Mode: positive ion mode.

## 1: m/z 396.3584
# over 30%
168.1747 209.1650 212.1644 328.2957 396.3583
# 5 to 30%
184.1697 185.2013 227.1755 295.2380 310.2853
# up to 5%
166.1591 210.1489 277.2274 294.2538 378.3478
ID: No confident formula. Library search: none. RT = 56.3 min

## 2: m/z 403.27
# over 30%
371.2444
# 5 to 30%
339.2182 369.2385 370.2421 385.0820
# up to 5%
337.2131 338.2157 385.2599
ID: Tentative composition C20H37N2O6+. The selected precursor is its M+2 isotope peak. RT = 56.4 min

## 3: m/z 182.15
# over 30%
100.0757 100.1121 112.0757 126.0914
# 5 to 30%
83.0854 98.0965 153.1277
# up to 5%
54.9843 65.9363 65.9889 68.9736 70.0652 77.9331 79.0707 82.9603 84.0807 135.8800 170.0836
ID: No confident formula. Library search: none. RT = 56.5 min

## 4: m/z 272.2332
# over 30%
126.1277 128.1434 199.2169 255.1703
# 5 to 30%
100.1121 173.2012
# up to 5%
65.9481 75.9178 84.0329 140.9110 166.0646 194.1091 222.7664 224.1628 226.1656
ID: No confident formula. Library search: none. RT = 57.0 min

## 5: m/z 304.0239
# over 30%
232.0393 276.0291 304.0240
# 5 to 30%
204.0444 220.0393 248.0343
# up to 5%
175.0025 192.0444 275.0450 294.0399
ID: Reads as metal adduct ion. RT = 57.1 min

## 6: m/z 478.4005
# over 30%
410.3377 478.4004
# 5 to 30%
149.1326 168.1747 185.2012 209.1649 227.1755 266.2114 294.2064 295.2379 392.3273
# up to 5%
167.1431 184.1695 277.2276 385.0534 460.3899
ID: No confident formula. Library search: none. RT = 57.1 min

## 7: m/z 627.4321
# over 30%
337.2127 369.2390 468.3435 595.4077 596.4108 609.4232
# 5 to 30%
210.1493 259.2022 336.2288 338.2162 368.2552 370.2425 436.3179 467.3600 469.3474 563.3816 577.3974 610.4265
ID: No confident formula. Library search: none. RT = 57.4 min

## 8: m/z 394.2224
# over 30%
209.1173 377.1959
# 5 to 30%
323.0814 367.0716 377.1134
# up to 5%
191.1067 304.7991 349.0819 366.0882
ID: No confident formula. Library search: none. RT = 57.5 min

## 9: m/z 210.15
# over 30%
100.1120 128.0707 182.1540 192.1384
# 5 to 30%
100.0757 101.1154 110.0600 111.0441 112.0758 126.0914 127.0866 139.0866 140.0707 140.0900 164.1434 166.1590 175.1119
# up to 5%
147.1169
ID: No confident formula. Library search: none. RT = 57.5 min

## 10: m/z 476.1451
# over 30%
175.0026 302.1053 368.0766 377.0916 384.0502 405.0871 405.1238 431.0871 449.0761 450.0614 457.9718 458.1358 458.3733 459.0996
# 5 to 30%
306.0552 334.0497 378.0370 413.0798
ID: No confident formula. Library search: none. RT = 57.6 min

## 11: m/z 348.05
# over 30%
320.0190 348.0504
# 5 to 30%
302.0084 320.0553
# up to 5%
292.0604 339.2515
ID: No confident formula. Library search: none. RT = 58.3 min

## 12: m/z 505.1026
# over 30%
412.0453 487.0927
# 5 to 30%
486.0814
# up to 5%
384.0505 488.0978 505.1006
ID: No confident formula. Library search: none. RT = 58.5 min

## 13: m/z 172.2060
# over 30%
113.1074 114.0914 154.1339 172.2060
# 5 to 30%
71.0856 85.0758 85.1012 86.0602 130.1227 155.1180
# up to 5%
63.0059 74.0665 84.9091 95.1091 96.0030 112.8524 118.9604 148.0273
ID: No confident formula. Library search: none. RT = 58.5 min

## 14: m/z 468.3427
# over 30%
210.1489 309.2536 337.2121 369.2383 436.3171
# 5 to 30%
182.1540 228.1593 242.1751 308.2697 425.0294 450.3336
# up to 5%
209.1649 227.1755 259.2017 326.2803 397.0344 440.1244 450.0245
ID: No confident formula. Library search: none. RT = 58.9 min

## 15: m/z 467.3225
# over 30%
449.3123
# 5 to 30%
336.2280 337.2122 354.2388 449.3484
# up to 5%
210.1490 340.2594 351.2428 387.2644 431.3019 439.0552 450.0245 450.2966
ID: No confident formula. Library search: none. RT = 59.1 min

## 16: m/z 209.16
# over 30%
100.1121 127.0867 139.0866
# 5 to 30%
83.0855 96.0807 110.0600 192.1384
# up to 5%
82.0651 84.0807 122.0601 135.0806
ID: No confident formula. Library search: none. RT = 59.3 min

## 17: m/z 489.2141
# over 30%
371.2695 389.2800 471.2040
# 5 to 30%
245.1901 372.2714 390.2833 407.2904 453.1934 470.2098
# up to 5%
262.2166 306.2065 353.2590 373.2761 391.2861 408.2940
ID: No confident formula. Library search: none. RT = 59.4 min

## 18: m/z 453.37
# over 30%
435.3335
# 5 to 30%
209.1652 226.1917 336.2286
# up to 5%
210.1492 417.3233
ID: No confident formula. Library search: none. RT = 59.9 min

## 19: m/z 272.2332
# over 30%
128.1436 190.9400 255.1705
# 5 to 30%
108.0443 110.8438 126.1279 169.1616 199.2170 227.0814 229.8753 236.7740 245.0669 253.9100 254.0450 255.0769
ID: No confident formula. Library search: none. RT = 60.1 min

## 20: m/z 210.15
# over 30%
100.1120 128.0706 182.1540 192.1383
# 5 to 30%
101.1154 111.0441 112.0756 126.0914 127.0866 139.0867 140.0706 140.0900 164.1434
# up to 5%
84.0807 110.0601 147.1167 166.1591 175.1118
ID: No confident formula. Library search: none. RT = 60.1 min

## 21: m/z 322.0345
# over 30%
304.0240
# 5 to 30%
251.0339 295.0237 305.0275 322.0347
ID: No confident formula. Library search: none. RT = 60.2 min

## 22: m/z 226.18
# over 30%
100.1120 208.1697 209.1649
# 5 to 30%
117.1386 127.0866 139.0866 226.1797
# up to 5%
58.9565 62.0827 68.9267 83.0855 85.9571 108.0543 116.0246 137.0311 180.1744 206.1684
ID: No confident formula. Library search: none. RT = 60.5 min

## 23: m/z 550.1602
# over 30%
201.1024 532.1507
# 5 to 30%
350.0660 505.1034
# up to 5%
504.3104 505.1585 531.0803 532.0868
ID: No confident formula. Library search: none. RT = 60.8 min

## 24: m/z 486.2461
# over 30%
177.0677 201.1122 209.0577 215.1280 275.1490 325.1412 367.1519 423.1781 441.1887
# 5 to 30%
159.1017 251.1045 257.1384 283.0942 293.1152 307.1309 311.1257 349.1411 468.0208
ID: No confident formula. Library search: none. RT = 61.0 min

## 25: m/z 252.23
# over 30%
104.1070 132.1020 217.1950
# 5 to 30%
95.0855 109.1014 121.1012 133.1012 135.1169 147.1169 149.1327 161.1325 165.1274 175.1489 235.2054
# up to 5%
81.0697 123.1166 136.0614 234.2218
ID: No confident formula. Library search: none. RT = 61.4 min

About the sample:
Source given for the study: environmental samples
MS platform: LTQ Orbitrap Velos Pro
Sample metadata: material: stream water; treatment: DBNPA biocide; microcosm type: biotic; setting: East Elk stream; health: hydraulic fracturing unimpacted; time: day 0
Data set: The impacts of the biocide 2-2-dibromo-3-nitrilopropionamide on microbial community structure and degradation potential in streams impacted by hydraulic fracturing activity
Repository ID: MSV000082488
